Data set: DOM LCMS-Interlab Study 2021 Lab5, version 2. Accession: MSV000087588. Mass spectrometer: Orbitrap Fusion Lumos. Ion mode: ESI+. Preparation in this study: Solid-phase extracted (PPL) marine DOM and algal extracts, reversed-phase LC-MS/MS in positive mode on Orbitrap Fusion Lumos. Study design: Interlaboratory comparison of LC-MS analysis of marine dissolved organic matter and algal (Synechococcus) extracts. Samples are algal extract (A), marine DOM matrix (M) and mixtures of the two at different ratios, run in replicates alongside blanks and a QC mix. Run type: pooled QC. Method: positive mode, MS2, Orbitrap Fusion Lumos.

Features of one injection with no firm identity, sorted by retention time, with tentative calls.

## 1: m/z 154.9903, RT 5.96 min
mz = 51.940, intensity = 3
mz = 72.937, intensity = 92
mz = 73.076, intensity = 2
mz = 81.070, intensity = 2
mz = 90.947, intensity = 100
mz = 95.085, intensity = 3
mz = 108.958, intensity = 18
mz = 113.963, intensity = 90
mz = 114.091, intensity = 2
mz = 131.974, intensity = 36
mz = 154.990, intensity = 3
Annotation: Reads as inorganic or metal-containing ion.

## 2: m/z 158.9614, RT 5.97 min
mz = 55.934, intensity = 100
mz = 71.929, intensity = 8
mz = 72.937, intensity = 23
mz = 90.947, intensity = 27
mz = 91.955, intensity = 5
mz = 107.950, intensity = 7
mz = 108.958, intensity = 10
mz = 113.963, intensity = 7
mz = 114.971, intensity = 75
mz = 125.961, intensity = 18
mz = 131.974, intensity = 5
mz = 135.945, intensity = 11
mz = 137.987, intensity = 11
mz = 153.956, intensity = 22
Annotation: Reads as inorganic or metal-containing ion.

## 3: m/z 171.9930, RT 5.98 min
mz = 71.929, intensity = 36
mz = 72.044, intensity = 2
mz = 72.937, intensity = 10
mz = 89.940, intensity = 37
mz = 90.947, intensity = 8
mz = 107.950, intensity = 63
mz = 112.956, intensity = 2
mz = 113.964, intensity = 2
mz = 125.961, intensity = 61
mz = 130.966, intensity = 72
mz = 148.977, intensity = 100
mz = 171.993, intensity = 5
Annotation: Reads as inorganic or metal-containing ion.

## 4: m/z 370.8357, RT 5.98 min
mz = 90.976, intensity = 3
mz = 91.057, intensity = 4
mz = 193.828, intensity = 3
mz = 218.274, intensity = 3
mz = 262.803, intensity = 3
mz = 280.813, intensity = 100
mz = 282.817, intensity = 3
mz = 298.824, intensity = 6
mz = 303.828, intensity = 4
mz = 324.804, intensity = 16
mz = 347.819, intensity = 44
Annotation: Reads as inorganic or metal-containing ion.

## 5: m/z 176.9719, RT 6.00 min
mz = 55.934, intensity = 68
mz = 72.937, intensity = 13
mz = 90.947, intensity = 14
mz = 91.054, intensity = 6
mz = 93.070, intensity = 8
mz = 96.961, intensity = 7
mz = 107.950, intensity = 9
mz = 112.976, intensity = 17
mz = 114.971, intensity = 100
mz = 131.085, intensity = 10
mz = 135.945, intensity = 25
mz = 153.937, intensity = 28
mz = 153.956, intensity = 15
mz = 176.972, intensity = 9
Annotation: Reads as inorganic or metal-containing ion.

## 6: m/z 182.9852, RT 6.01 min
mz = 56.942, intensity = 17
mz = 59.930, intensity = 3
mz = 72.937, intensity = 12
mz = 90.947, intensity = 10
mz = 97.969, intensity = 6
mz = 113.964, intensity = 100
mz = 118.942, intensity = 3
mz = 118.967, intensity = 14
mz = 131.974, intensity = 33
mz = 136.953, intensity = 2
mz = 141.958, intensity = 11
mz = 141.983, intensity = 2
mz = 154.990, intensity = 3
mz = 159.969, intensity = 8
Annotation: Reads as inorganic or metal-containing ion.

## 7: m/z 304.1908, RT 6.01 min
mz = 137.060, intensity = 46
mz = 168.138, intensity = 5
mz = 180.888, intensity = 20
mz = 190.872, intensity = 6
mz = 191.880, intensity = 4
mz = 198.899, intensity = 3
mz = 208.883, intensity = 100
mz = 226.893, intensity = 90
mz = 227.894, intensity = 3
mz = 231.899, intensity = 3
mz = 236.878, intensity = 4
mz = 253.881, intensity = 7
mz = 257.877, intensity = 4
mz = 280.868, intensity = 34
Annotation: The ion is C18H26NO3+. This scan alone may not settle the call. Much of the strong signal is not assigned to this ion.

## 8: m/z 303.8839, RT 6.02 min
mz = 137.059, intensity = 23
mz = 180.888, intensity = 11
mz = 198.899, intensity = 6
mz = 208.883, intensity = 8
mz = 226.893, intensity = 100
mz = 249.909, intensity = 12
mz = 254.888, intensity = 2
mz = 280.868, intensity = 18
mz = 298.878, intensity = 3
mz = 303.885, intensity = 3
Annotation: Reads as inorganic or metal-containing ion.

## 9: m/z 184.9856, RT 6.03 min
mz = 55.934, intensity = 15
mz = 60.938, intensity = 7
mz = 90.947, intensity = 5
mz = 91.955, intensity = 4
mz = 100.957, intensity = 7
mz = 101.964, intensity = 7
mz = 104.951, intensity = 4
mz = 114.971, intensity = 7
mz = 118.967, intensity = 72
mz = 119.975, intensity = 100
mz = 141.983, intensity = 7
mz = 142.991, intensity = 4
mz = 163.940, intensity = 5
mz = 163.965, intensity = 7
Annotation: Reads as inorganic or metal-containing ion.

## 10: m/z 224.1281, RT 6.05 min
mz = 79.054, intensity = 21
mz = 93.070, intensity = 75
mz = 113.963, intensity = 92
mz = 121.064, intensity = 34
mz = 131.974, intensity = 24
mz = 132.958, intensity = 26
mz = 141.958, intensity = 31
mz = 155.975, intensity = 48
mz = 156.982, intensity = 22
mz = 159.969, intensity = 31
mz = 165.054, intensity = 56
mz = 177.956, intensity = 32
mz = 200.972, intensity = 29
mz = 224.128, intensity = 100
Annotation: Best ion formula, uncertain: C12H18NO3+. Much of the strong signal is not assigned to this ion.

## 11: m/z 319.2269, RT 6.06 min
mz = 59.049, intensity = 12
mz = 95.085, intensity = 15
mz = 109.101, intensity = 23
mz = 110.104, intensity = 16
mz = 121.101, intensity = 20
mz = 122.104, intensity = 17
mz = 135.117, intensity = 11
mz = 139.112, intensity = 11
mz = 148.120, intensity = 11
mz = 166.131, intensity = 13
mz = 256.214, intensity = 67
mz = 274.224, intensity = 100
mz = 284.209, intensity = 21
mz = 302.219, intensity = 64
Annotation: Likely formula C20H30O3 ([M+H]+, ion C20H31O3+). Much of the strong signal is not assigned to this ion.

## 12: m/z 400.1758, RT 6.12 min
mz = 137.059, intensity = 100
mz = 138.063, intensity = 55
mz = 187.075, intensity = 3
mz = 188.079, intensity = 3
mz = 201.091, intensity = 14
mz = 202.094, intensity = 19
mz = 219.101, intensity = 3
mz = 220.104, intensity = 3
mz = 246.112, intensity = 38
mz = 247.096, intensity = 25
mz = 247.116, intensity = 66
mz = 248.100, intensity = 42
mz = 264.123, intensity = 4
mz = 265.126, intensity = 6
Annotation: Best ion formula, uncertain: C22H26NO6+.

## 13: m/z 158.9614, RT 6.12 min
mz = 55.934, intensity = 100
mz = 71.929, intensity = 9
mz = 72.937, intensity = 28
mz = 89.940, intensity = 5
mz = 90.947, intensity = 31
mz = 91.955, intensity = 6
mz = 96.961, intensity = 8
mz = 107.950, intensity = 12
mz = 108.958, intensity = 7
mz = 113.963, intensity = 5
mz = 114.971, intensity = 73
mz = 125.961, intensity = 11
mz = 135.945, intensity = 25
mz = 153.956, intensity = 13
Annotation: Reads as inorganic or metal-containing ion.

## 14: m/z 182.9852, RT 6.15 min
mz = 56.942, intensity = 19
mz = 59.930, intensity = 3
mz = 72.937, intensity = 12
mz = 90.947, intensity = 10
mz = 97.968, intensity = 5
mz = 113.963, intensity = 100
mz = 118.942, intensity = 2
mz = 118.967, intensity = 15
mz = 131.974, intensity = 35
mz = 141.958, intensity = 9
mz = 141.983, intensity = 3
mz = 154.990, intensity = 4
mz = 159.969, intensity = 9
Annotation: Reads as inorganic or metal-containing ion.

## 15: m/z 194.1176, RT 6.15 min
mz = 58.065, intensity = 21, annotation = C3H8N+
mz = 67.946, intensity = 5
mz = 105.033, intensity = 5, annotation = C7H5O+
mz = 107.049, intensity = 15, annotation = C7H7O+
mz = 135.044, intensity = 100, annotation = C8H7O2+
mz = 142.978, intensity = 10
mz = 149.059, intensity = 3
mz = 170.973, intensity = 7
mz = 194.117, intensity = 76, annotation = C11H16NO2+ (precursor)
Annotation: Likely formula C11H16NO2 ([M]+, ion C11H16NO2+).
Ranked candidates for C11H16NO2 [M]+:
  (4-carboxyphenyl)methyl-trimethylazanium, C[N+](C)(C)Cc1ccc(C(=O)O)cc1 (0.57)
  (3-carboxyphenyl)methyl-trimethylazanium, C[N+](C)(C)Cc1cccc(C(=O)O)c1 (0.06)
  other (0.37)
